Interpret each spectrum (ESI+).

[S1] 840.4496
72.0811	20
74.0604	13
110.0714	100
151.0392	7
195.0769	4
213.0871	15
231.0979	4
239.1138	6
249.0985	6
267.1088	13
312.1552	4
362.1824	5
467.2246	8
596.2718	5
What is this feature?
Fragments with one fitting formula: 74.0604 C3H8NO+, 72.0811 C4H10N+. tR 2.6 min.

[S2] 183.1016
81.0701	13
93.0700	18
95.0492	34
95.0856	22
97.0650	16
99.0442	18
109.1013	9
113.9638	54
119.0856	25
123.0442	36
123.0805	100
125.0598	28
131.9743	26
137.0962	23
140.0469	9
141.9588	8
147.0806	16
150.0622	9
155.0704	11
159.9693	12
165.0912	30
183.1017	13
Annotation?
Likely formula C10H14O3 ([M+H]+, ion C10H15O3+). Confidence 0.78. tR 2.7 min.
Fragment ions: 81.0701 C6H9+ | 93.0700 C7H9+ | 95.0492 C6H7O+ | 95.0856 C7H11+ | 97.0650 C6H9O+ | 99.0442 C5H7O2+ | 109.1013 C8H13+ | 119.0856 C9H11+ | 123.0442 C7H7O2+ | 125.0598 C7H9O2+ | 137.0962 C9H13O+ | 147.0806 C10H11O+ | 155.0704 C8H11O3+ | 165.0912 C10H13O2+ | 183.1017 C10H15O3+ (precursor)

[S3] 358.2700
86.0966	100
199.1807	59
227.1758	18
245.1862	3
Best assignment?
Likely formula C18H35N3O4 ([M+H]+, ion C18H36N3O4+). Confidence 0.99. tR 2.7 min.
Possible structures for C18H35N3O4 [M+H]+ (probability): Leu-leu-leu, CC(C)CC(N)C(=O)NC(CC(C)C)C(=O)NC(CC(C)C)C(=O)O, p=15% | Ile-Ile-Ile, CCC(C)C(N)C(=O)NC(C(=O)NC(C(=O)O)C(C)CC)C(C)CC, p=4% | none of these, p=81%
Fragment ions: 86.0966 C5H12N+ | 199.1807 C11H23N2O+ | 227.1758 C12H23N2O2+

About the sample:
Sample origin: Homo sapiens
MS platform: Q Exactive
Extract: ethanol-water (9:1)
Method: C18 positive ESI, Q Exactive
Clinical group: healthy
Material: vagina
Study: Amerindians UrbanizationGradient
Keywords: feces, urine, skin, urban
MassIVE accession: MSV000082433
